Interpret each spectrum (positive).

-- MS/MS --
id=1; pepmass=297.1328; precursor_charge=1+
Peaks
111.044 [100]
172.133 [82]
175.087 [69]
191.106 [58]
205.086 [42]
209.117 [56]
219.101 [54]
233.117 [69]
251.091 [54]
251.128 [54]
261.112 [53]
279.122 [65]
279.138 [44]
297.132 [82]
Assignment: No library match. No formula scored well. Losses from the precursor: H2O to 279.122, CH2O2 to 251.128, C2H6O to 251.091, CH2O2 + H2O to 233.117. Fragments with one fitting formula: 111.044 C6H7O2+. It comes off at 249 s.

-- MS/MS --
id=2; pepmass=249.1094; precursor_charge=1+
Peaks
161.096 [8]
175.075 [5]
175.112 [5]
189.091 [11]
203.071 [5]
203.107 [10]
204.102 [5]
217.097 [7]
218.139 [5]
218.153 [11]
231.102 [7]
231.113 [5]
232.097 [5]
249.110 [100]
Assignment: Best ion formula, uncertain: C12H18NaO4+. This ion alone may not settle the call. It comes off at 230 s.

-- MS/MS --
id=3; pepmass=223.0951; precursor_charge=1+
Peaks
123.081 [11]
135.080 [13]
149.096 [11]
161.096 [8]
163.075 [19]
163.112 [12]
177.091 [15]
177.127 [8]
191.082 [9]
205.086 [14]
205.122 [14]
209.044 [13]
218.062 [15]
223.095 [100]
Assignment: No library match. No formula scored well. Losses from the precursor: CH2O2 to 177.091, C2H4O2 to 163.075, C2H2O3 to 149.096. Fragments with one fitting formula: 163.112 C11H15O+, 161.096 C11H13O+, 149.096 C10H13O+, 135.080 C9H11O+, 123.081 C8H11O+. It comes off at 229 s.

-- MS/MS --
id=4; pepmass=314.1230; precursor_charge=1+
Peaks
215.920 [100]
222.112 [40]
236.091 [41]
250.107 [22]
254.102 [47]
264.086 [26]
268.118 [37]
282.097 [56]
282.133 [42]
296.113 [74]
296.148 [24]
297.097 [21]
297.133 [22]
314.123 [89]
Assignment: Best ion formula, uncertain: C14H20NO7+. A better scan would help confirm this. It comes off at 239 s.
Fragment ions: m/z 222.112 C12H16NO3+ loss of C2H4O4; m/z 250.107 C13H16NO4+ loss of CH2O2 + H2O; m/z 254.102 C12H16NO5+ loss of C2H4O2; m/z 268.118 C13H18NO5+ loss of CH2O2; m/z 282.097 C13H16NO6+ loss of CH4O; m/z 296.113 C14H18NO6+ loss of H2O; m/z 297.097 C14H17O7+ loss of NH3; m/z 314.123 C14H20NO7+ precursor

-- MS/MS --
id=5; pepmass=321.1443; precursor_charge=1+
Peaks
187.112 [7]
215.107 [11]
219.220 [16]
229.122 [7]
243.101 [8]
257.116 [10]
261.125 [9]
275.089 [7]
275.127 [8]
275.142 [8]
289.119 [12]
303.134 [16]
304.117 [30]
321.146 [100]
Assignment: Best ion formula, uncertain: C16H21N2O5+. It comes off at 231 s.
Fragment ions: m/z 187.112 C13H15O+ loss of C3H6N2O4; m/z 215.107 C14H15O2+ loss of C2H6N2O3; m/z 229.122 C15H17O2+ loss of CH4N2O3; m/z 243.101 C15H15O3+ loss of CH6N2O2; m/z 289.119 C15H17N2O4+ loss of CH4O; m/z 303.134 C16H19N2O4+ loss of H2O; m/z 321.146 C16H21N2O5+ precursor

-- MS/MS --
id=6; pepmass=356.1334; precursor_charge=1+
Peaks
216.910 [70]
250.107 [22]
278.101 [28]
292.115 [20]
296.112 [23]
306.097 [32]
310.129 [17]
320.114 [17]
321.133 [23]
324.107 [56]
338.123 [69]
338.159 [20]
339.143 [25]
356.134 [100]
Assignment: Composition C16H22NO8+; not identified further. This ion alone may not settle the call. It comes off at 237 s.

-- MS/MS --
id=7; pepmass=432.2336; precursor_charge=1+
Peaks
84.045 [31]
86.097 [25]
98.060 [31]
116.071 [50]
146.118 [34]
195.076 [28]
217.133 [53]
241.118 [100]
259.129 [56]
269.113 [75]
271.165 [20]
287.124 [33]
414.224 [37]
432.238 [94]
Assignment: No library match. No formula scored well. Losses from the precursor: H2O to 414.224. Fragments with one fitting formula: 146.118 C7H16NO2+, 116.071 C5H10NO2+, 98.060 C5H8NO+, 86.097 C5H12N+, 84.045 C4H6NO+. It comes off at 228 s.

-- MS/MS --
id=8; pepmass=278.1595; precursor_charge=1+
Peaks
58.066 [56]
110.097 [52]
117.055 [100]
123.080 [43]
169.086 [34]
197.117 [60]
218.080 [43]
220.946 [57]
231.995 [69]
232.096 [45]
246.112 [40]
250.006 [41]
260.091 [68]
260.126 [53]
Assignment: Composition C12H24NO6+; not identified further. A better scan would help confirm this. It comes off at 232 s.

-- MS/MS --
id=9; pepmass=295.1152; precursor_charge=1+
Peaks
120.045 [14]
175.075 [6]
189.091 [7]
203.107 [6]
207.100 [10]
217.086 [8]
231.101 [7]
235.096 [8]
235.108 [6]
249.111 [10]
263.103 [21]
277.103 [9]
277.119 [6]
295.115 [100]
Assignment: Best ion formula, uncertain: C13H20NaO6+. This ion alone may not settle the call. It comes off at 238 s.

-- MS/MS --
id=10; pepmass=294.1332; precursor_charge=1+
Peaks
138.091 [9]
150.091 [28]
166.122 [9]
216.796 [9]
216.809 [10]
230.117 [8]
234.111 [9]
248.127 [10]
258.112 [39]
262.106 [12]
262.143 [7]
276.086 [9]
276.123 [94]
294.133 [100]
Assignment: Ion C15H20NO5+, likely [M+H]+ of C15H19NO5; structure open. It comes off at 248 s.
Fragment ions: m/z 138.091 C8H12NO+ loss of C7H8O4; m/z 150.091 C9H12NO+ loss of C6H8O4; m/z 166.122 C10H16NO+ loss of C5H4O4; m/z 258.112 C15H16NO3+ loss of 2 H2O; m/z 276.123 C15H18NO4+ loss of H2O; m/z 294.133 C15H20NO5+ precursor

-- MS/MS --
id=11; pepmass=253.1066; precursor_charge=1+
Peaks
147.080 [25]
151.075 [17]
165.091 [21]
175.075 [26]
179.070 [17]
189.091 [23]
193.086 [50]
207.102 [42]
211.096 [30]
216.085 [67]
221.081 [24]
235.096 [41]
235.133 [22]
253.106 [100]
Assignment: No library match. No formula scored well. Losses from the precursor: H2O to 235.096, C2H2O to 211.096, CH2O2 to 207.102, C2H4O2 to 193.086. Fragments with one fitting formula: 147.080 C10H11O+. It comes off at 245 s.

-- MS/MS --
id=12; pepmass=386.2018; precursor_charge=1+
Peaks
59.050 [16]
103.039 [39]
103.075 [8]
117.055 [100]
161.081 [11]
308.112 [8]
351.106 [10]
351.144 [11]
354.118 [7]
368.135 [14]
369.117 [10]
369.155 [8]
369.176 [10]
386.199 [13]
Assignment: [M+NH4]+ of C15H28O10; a weak lead is COC(=O)COCCOCCOCCOCCOCCOCC(=O)O or something close to it. Likely class: Carboxylic acids and derivatives. It comes off at 237 s.
Ranked candidates for C15H28O10 [M+NH4]+: COC(=O)COCCOCCOCCOCCOCCOCC(=O)O, p=27%; something else, p=73%
Fragment ions: m/z 59.050 C3H7O+; m/z 103.039 C4H7O3+; m/z 103.075 C5H11O2+; m/z 117.055 C5H9O3+; m/z 161.081 C7H13O4+; m/z 369.176 C15H29O10+ loss of NH3; m/z 386.199 C15H32NO10+ precursor

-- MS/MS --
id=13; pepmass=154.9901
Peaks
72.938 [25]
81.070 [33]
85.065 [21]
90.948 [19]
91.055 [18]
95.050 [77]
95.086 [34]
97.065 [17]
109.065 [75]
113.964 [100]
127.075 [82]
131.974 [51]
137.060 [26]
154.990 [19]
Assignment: Likely iron adduct ion: FeC4H7N2O+. It comes off at 231 s.

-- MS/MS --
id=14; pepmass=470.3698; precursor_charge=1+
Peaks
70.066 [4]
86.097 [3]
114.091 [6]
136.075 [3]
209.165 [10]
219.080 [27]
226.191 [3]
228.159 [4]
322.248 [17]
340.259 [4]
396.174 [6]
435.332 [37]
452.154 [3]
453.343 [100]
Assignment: Tentatively O=C1CCCCCNC(=O)CCCCCNC(=O)CCCCCNC(=O)CCCCCN1 (C24H44N4O4, [M+NH4]+). It comes off at 233 s.
Ranked candidates for C24H44N4O4 [M+NH4]+: O=C1CCCCCNC(=O)CCCCCNC(=O)CCCCCNC(=O)CCCCCN1, p=60%; something else, p=40%
Fragment ions: m/z 114.091 C6H12NO+; m/z 209.165 C12H21N2O+; m/z 219.080 C16H11O+; m/z 453.343 C24H45N4O4+ loss of NH3

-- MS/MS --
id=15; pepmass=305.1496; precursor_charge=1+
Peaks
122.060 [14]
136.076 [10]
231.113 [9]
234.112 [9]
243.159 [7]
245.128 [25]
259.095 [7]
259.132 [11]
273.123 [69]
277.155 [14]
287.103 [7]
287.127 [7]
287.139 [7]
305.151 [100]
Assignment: Ion C16H21N2O4+, likely [M+H]+ of C16H20N2O4; structure open. It comes off at 250 s.
Fragment ions: m/z 122.060 C7H8NO+ loss of C9H13NO3; m/z 136.076 C8H10NO+ loss of C8H11NO3; m/z 231.113 C13H15N2O2+ loss of C3H6O2; m/z 234.112 C13H16NO3+ loss of C3H5NO; m/z 245.128 C14H17N2O2+ loss of C2H4O2; m/z 273.123 C15H17N2O3+ loss of CH4O; m/z 277.155 C15H21N2O3+ loss of CO; m/z 287.139 C16H19N2O3+ loss of H2O; m/z 305.151 C16H21N2O4+ precursor

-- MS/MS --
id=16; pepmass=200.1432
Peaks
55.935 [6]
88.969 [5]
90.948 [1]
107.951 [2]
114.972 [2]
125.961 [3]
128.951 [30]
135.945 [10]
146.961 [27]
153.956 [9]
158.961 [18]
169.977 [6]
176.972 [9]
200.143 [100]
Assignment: Reads as inorganic or metal-containing ion. It comes off at 238 s.

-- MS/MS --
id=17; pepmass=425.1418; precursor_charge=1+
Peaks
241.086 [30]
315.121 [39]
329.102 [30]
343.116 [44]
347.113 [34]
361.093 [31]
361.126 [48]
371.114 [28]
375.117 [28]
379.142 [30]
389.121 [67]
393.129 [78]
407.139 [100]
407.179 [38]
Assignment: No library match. No formula scored well. Losses from the precursor: 2 H2O to 389.121, CH2O2 + H2O to 361.126. It comes off at 236 s.

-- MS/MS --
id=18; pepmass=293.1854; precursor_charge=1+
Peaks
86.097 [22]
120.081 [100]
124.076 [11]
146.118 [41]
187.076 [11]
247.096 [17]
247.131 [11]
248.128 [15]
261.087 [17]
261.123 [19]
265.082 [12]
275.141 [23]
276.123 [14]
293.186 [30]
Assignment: [M+H]+ of C16H24N2O3; a weak lead is COC(=O)C(CC(C)C)NC(=O)C(N)Cc1ccccc1 or something close to it. Likely class: Carboxylic acids and derivatives. It comes off at 234 s.
Ranked candidates for C16H24N2O3 [M+H]+: COC(=O)C(CC(C)C)NC(=O)C(N)Cc1ccccc1, p=18%; something else, p=82%
Fragment ions: m/z 86.097 C5H12N+; m/z 120.081 C8H10N+ loss of C8H15NO3; m/z 124.076 C7H10NO+ loss of C9H15NO2; m/z 146.118 C7H16NO2+ loss of C9H9NO; m/z 248.128 C14H18NO3+ loss of C2H7N; m/z 293.186 C16H25N2O3+ precursor

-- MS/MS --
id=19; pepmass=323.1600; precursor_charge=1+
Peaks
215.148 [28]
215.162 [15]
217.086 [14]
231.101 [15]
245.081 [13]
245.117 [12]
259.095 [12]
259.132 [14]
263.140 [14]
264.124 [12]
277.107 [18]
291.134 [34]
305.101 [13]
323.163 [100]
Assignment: Best ion formula, uncertain: C16H23N2O5+. It comes off at 243 s.
Fragment ions: m/z 217.086 C13H13O3+ loss of C3H10N2O2; m/z 231.101 C14H15O3+ loss of C2H8N2O2; m/z 245.081 C14H13O4+ loss of C2H10N2O; m/z 245.117 C15H17O3+ loss of CH6N2O2; m/z 263.140 C14H19N2O3+ loss of C2H4O2; m/z 264.124 C14H18NO4+ loss of C2H5NO; m/z 277.107 C15H17O5+ loss of CH6N2; m/z 291.134 C15H19N2O4+ loss of CH4O; m/z 323.163 C16H23N2O5+ precursor

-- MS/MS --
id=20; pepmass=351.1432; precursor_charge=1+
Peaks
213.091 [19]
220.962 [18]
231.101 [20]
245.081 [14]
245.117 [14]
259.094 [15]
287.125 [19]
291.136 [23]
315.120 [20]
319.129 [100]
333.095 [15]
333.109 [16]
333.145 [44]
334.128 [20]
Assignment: Composition C18H23O7+; not identified further. A better scan would help confirm this. It comes off at 226 s.

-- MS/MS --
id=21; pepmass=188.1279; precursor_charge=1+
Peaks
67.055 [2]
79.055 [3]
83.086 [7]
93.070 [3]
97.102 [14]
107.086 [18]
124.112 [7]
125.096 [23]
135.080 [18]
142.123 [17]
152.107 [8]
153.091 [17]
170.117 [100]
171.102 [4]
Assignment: Tentatively 9-amino-9-oxononanoic acid, NC(=O)CCCCCCCC(=O)O (C9H17NO3, [M+H]+). Likely class: Fatty Acyls. It comes off at 231 s.
Ranked candidates for C9H17NO3 [M+H]+: 9-amino-9-oxononanoic acid, NC(=O)CCCCCCCC(=O)O, p=53%; 8-amino-7-oxononanoic acid, CC(N)C(=O)CCCCCC(=O)O, p=7%; 8-amino-2-methyl-8-oxooctanoic acid, CC(CCCCCC(N)=O)C(=O)O, p=5%; something else, p=35%
Fragment ions: m/z 83.086 C6H11+ loss of C3H7NO3; m/z 97.102 C7H13+ loss of C2H5NO3; m/z 107.086 C8H11+ loss of CH7NO3; m/z 124.112 C8H14N+ loss of CH2O2 + H2O; m/z 125.096 C8H13O+ loss of CH5NO2; m/z 135.080 C9H11O+ loss of 2 H2O + NH3; m/z 142.123 C8H16NO+ loss of CH2O2; m/z 152.107 C9H14NO+ loss of 2 H2O; m/z 153.091 C9H13O2+ loss of H2O + NH3; m/z 170.117 C9H16NO2+ loss of H2O

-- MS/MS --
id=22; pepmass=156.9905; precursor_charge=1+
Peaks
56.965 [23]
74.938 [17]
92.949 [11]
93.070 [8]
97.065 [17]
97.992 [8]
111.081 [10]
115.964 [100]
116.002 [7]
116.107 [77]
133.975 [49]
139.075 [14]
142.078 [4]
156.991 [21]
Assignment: Reads as inorganic or metal-containing ion. A better scan would help confirm this. It comes off at 249 s.

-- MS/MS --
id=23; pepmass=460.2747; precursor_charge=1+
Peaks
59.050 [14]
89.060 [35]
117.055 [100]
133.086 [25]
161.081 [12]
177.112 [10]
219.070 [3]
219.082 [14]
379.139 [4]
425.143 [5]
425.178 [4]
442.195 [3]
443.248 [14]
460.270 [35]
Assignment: [M+NH4]+ of C19H38O11, probably COC(=O)COCCOCCOCCOCCOCCOCCOCCOCCO. Likely class: Carboxylic acids and derivatives. It comes off at 246 s.
Ranked candidates for C19H38O11 [M+NH4]+: COC(=O)COCCOCCOCCOCCOCCOCCOCCOCCO, p=71%; O=C(O)CCOCCOCCOCCOCCOCCOCCOCCOCCO, p=5%; something else, p=24%
Fragment ions: m/z 59.050 C3H7O+; m/z 89.060 C4H9O2+; m/z 117.055 C5H9O3+; m/z 133.086 C6H13O3+; m/z 161.081 C7H13O4+; m/z 177.112 C8H17O4+; m/z 443.248 C19H39O11+ loss of NH3

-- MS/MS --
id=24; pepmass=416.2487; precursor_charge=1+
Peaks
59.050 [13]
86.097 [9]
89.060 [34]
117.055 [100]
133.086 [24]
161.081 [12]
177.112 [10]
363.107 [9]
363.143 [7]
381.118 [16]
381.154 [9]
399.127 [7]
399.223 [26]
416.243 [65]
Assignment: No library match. Tentative formulas, best first: C17H38NO10+ 0.73. If C17H38NO10+: fragments: 399.223 C17H35O10+, 177.112 C8H17O4+, 161.081 C7H13O4+, 133.086 C6H13O3+, 117.055 C5H9O3+, 89.060 C4H9O2+, 59.050 C3H7O+. Losses from the precursor: NH3 to 399.223. It comes off at 235 s.

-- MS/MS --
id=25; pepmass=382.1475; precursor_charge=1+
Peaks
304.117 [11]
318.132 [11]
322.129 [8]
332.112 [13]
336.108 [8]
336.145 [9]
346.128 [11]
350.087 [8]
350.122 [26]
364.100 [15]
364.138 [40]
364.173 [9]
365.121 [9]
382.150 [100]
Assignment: Ion C18H24NO8+, likely [M+H]+ of C18H23NO8; structure open. It comes off at 247 s.

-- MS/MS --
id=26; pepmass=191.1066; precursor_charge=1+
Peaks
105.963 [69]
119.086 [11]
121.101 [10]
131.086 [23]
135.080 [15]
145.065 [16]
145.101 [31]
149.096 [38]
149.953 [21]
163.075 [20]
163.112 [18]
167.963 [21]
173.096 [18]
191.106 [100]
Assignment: Composition C12H15O2+; not identified further. It comes off at 241 s.
Fragment ions: m/z 119.086 C9H11+ loss of C3H4O2; m/z 121.101 C9H13+ loss of C3H2O2; m/z 131.086 C10H11+ loss of C2H4O2; m/z 135.080 C9H11O+ loss of C3H4O; m/z 145.065 C10H9O+ loss of C2H6O; m/z 145.101 C11H13+ loss of CH2O2; m/z 149.096 C10H13O+ loss of C2H2O; m/z 163.075 C10H11O2+ loss of C2H4; m/z 163.112 C11H15O+ loss of CO; m/z 173.096 C12H13O+ loss of H2O; m/z 191.106 C12H15O2+ precursor

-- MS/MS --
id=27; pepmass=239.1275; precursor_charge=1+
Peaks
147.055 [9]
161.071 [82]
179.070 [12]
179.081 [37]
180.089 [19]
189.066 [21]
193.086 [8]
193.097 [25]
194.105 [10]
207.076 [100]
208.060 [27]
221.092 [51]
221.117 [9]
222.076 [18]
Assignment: Composition C13H19O4+; not identified further. A better scan would help confirm this. It comes off at 239 s.

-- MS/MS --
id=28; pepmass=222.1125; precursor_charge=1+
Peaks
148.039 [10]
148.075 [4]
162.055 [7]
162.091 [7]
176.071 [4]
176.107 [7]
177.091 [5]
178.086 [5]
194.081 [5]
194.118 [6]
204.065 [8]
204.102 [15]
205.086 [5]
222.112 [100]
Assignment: Ion C12H16NO3+, likely [M+H]+ of C12H15NO3; structure open. It comes off at 238 s.
Fragment ions: m/z 148.039 C8H6NO2+ loss of C4H10O; m/z 148.075 C9H10NO+ loss of C3H6O2; m/z 162.055 C9H8NO2+ loss of C3H8O; m/z 162.091 C10H12NO+ loss of C2H4O2; m/z 176.071 C10H10NO2+ loss of C2H6O; m/z 176.107 C11H14NO+ loss of CH2O2; m/z 177.091 C11H13O2+ loss of CH3NO; m/z 178.086 C10H12NO2+ loss of C2H4O; m/z 194.081 C10H12NO3+ loss of C2H4; m/z 194.118 C11H16NO2+ loss of CO; m/z 204.102 C12H14NO2+ loss of H2O; m/z 205.086 C12H13O3+ loss of NH3; m/z 222.112 C12H16NO3+ precursor

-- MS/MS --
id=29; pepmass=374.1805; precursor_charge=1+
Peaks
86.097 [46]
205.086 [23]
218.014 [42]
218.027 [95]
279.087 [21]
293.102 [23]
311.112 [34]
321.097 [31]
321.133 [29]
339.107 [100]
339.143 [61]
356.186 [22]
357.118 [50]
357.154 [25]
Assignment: Best ion formula, uncertain: C17H28NO8+. It comes off at 241 s.

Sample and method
Source given for the study: environmental samples
Method: laboratory 8
Extract: PPL solid-phase extraction
Material: algae extract 5% in marine DOM
Data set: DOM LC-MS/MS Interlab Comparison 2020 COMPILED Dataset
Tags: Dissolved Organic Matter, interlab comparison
